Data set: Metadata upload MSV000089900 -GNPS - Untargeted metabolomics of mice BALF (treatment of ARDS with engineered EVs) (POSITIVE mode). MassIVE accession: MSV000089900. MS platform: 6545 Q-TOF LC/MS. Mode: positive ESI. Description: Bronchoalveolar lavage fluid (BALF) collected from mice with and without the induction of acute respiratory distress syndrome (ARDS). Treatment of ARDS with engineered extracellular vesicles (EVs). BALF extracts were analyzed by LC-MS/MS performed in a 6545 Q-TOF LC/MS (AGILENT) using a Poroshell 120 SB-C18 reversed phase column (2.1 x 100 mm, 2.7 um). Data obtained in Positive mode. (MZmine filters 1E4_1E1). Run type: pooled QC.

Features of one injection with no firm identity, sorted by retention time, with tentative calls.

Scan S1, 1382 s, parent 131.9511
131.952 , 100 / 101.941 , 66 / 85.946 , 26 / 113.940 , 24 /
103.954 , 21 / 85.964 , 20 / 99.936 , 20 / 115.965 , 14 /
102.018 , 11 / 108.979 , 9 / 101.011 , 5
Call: Reads as inorganic or metal-containing ion. This scan alone may not settle the call. Confidence 0.74.

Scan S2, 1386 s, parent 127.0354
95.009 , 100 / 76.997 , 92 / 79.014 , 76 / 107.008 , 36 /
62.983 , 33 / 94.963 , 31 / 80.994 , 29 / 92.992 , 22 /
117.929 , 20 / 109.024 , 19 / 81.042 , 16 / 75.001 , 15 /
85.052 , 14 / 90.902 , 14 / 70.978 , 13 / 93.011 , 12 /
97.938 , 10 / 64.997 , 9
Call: Likely magnesium adduct ion: MgC3H7N2O2+. Confidence 0.71.

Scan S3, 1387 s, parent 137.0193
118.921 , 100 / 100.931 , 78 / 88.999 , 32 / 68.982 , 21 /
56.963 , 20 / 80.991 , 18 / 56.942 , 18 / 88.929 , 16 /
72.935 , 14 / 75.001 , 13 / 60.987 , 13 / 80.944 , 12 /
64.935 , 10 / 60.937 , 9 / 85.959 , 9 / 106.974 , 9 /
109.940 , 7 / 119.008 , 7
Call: Reads as inorganic or metal-containing ion. Confidence 0.80.

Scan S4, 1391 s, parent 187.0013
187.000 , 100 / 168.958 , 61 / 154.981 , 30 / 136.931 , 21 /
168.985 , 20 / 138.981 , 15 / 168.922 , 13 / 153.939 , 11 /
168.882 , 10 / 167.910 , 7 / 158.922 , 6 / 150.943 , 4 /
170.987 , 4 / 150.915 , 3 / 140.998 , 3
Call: Reads as inorganic or metal-containing ion. This scan alone may not settle the call. Confidence 0.76.

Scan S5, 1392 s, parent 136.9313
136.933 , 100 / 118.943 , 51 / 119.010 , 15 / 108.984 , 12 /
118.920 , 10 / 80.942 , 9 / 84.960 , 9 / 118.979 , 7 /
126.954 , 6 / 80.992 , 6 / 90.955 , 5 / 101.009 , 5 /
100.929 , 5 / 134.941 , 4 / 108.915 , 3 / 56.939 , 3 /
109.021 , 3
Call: Reads as inorganic or metal-containing ion. Confidence 0.80.

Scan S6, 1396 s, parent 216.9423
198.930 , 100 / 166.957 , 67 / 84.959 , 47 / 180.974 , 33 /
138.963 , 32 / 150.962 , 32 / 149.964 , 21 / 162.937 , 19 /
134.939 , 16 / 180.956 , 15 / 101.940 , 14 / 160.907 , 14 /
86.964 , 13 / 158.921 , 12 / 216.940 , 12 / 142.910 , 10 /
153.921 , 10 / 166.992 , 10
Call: Reads as inorganic or metal-containing ion. This scan alone may not settle the call. Confidence 0.76.

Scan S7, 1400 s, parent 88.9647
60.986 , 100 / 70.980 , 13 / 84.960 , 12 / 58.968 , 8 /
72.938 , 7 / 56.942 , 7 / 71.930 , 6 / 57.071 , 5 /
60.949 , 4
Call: Reads as inorganic or metal-containing ion. Confidence 0.80.

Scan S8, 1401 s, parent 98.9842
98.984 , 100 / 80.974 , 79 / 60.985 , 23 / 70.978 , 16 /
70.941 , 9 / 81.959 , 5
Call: Reads as inorganic or metal-containing ion. Confidence 0.80.

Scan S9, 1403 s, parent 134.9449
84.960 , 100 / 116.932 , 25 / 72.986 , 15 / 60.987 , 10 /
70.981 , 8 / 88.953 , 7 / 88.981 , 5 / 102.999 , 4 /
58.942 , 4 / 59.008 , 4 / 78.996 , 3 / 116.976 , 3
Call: Reads as inorganic or metal-containing ion. Confidence 0.80.

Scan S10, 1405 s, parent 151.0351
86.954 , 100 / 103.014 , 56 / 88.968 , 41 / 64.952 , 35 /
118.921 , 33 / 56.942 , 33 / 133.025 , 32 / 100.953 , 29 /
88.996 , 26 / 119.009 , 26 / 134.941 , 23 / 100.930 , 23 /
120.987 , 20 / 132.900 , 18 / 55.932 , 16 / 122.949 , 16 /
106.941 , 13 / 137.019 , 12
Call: Neutral losses: H2O to 133.025, CH4O to 119.009. No confident formula. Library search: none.

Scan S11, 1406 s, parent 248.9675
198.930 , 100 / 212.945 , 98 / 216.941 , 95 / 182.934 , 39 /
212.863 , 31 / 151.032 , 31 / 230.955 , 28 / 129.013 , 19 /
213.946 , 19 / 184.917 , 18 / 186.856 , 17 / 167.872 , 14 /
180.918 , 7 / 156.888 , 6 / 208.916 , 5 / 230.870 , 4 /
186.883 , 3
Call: Reads as inorganic or metal-containing ion. Confidence 0.80.

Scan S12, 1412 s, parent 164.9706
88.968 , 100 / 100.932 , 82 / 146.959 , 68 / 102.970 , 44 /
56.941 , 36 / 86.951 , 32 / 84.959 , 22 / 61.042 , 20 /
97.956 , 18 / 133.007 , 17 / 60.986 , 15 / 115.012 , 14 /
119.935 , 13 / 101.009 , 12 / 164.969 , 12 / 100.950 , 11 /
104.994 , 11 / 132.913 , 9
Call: Reads as inorganic or metal-containing ion. Confidence 0.80.

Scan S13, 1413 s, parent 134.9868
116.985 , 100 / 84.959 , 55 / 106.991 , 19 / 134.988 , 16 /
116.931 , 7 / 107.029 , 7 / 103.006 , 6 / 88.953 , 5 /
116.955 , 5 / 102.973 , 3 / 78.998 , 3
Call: Reads as inorganic or metal-containing ion. Confidence 0.80.

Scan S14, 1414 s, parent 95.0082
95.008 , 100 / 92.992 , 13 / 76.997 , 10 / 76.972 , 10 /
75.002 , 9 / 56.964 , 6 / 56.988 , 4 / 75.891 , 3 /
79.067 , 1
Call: Neutral losses: H2O to 76.997, HF to 75.002. No confident formula. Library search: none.

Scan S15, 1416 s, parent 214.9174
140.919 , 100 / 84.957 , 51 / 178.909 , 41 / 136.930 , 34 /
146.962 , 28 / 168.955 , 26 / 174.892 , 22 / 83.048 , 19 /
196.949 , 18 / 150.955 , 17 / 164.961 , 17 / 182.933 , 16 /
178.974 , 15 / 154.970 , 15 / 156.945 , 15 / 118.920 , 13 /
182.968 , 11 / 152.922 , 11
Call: Reads as inorganic or metal-containing ion. This scan alone may not settle the call. Confidence 0.78.

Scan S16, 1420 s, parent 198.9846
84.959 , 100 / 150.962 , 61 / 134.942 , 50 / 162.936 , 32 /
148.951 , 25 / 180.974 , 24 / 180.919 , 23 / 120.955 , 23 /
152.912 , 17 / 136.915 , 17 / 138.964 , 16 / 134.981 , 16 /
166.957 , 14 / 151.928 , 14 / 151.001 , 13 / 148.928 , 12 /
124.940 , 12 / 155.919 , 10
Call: Reads as inorganic or metal-containing ion. Confidence 0.80.

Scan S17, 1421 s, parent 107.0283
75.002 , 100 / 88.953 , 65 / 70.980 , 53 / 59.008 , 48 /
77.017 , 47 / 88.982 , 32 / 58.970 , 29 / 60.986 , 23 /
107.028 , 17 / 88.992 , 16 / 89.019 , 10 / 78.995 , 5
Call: Neutral losses: CH2O to 77.017, CH4O to 75.002, C2H6O to 60.986. No confident formula. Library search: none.

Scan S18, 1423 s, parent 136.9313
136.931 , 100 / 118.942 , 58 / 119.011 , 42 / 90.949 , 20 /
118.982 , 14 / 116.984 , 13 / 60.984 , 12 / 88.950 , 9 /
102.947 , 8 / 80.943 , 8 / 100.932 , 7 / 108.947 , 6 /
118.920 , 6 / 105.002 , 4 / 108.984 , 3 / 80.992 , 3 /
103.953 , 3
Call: Reads as inorganic or metal-containing ion. Confidence 0.80.

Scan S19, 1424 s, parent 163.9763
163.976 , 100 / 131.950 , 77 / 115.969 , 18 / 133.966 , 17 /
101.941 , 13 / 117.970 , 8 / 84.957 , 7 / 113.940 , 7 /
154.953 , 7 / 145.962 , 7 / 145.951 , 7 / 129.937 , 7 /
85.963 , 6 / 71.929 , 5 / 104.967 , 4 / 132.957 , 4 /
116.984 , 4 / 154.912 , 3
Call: Reads as inorganic or metal-containing ion. Confidence 0.80.

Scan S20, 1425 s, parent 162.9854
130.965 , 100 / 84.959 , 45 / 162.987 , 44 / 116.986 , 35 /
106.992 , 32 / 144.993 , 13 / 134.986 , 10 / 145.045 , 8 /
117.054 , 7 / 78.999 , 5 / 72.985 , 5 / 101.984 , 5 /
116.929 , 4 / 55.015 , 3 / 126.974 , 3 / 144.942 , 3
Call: Reads as inorganic or metal-containing ion. Confidence 0.80.

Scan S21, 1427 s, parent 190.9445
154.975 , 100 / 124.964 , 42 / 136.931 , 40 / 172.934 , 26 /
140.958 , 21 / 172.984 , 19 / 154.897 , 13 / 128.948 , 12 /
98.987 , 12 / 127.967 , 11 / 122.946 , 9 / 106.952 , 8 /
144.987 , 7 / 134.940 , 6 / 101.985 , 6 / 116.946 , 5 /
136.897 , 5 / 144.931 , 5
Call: Reads as inorganic or metal-containing ion. Confidence 0.80.

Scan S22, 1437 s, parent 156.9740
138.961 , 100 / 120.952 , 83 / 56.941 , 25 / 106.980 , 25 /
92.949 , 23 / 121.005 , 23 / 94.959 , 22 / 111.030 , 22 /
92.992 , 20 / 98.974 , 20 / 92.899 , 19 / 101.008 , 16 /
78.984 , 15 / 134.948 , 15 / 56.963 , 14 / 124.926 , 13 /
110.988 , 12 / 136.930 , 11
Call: Reads as inorganic or metal-containing ion. This scan alone may not settle the call. Confidence 0.78.

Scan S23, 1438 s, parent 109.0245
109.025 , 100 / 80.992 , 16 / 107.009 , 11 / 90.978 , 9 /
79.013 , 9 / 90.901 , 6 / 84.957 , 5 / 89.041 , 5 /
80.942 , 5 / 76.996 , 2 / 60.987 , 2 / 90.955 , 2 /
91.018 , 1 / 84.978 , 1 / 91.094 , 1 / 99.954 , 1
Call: Neutral losses: C2H4 to 80.992, CH2O to 79.013. No confident formula. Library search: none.

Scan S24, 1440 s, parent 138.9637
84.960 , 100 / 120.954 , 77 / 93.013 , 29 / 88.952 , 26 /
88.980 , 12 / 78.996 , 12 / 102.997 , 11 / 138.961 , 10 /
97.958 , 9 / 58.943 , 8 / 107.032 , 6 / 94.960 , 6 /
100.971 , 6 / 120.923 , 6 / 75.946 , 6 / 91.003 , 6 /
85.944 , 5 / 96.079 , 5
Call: Reads as inorganic or metal-containing ion. Confidence 0.80.

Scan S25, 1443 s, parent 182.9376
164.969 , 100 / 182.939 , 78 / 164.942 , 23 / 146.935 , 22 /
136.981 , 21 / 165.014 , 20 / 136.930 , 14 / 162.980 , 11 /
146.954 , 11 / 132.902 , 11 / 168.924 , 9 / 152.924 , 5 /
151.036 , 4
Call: Reads as inorganic or metal-containing ion. Confidence 0.80.
